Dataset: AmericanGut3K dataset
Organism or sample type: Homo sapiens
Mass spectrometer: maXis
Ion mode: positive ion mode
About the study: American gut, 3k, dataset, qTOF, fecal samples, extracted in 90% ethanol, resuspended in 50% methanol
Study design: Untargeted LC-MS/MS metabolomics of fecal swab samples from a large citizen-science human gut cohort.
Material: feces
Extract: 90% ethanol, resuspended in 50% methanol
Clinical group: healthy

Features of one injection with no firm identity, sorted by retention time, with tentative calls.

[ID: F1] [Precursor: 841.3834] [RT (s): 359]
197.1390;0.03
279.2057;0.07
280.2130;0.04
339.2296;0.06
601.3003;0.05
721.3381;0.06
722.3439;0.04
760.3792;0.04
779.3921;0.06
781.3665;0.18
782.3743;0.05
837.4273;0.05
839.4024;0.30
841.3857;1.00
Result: Best ion formula, uncertain: C41H54N8NaO10+. This scan alone may not settle the call.
Assigned peaks: 197.1390 C9H17N4O+; 279.2057 C16H27N2O2+; 841.3857 C41H54N8NaO10+ (precursor)

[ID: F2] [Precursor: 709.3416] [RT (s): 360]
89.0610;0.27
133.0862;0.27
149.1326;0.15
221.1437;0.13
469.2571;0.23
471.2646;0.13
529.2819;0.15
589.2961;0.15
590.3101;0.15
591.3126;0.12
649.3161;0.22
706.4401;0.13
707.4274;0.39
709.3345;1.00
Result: Best ion formula, uncertain: C34H54NaO14+. This scan alone may not settle the call.

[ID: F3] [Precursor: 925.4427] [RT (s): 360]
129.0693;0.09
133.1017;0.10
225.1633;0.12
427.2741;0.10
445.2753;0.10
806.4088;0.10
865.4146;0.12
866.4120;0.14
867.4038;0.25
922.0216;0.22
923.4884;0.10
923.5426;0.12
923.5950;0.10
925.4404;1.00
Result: Best ion formula, uncertain: C44H70NaO19+. This scan alone may not settle the call.
Assigned peaks: 129.0693 C10H9+; 225.1633 C17H21+; 865.4146 C42H66NaO17+ loss of C2H4O2; 925.4404 C44H70NaO19+ (precursor)

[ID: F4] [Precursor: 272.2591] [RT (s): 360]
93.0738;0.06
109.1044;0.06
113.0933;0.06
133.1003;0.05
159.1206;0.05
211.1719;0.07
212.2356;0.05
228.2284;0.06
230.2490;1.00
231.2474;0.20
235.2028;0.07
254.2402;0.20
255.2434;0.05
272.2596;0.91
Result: The ion is C16H34NO2+. This scan alone may not settle the call.

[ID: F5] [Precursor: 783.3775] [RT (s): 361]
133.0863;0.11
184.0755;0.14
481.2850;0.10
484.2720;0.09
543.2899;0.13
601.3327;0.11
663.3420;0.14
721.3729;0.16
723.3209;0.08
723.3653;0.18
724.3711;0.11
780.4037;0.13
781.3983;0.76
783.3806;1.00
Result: No annotation.

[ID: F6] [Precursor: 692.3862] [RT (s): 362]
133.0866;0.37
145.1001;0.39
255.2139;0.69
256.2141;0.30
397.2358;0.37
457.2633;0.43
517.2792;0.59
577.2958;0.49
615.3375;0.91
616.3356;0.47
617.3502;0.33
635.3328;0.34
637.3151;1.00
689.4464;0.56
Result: Best ion formula, uncertain: C33H58NO14+. This scan alone may not settle the call.

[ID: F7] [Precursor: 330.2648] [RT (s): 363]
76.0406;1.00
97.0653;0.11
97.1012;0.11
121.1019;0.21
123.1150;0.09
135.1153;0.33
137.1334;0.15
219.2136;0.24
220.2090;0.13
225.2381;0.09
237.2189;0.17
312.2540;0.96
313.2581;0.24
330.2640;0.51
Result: The ion is C18H36NO4+. This scan alone may not settle the call.

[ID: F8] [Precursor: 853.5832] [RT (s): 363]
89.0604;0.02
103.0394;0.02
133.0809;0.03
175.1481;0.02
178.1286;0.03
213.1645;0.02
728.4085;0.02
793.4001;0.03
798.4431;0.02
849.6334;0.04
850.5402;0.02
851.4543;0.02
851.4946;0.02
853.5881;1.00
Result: Best ion formula, uncertain: C42H86NaO15+. This ion alone may not settle the call.

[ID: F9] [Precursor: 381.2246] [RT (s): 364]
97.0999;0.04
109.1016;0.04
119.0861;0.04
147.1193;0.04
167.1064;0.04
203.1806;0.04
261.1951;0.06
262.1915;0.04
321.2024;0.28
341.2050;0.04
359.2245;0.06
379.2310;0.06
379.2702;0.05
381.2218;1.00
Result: Best ion formula, uncertain: C19H34NaO6+. This scan alone may not settle the call.
Assigned peaks: 109.1016 C8H13+; 119.0861 C9H11+; 167.1064 C10H15O2+; 321.2024 C17H30NaO4+ loss of C2H4O2; 381.2218 C19H34NaO6+ (precursor)

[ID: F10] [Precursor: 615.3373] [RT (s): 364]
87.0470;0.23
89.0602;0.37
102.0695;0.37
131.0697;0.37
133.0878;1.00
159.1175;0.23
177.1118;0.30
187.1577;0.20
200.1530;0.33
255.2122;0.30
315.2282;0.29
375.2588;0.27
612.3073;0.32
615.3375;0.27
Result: Best ion formula, uncertain: C31H51O12+. This scan alone may not settle the call.

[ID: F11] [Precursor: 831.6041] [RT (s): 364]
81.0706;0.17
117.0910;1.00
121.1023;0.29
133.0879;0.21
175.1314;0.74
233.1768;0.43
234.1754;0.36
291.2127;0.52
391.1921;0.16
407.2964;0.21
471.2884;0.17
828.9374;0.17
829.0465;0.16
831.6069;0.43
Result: Best ion formula, uncertain: C42H87O15+. This scan alone may not settle the call.

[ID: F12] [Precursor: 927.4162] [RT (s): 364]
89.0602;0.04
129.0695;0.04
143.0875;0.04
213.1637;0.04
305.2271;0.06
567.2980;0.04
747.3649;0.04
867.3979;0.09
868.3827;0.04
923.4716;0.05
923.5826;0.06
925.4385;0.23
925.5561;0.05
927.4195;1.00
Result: By mass alone: 129.0695 C10H9+, 89.0602 C4H9O2+. Possible markers: 89.0602 (polyethylene glycol unit).

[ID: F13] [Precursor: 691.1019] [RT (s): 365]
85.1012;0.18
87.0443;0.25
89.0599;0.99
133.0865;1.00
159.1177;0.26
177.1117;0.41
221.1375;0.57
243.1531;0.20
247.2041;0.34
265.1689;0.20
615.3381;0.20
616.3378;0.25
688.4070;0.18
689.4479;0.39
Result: Best ion formula, uncertain: C20H25N10O14P2+.
Assigned peaks: 85.1012 C6H13+; 87.0443 C4H7O2+; 89.0599 C4H9O2+

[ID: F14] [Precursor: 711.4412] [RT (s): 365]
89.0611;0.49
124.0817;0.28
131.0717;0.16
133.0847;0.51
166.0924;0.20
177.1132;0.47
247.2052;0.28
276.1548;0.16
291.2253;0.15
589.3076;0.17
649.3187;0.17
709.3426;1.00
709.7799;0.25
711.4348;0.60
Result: Not annotated.

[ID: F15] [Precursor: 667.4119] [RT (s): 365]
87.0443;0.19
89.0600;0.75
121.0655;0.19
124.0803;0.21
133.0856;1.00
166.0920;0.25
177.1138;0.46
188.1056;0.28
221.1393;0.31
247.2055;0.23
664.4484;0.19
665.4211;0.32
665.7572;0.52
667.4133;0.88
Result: By mass alone: 121.0655 C8H9O+, 89.0600 C4H9O2+, 87.0443 C4H7O2+. Possible markers: 89.0600 (polyethylene glycol unit).
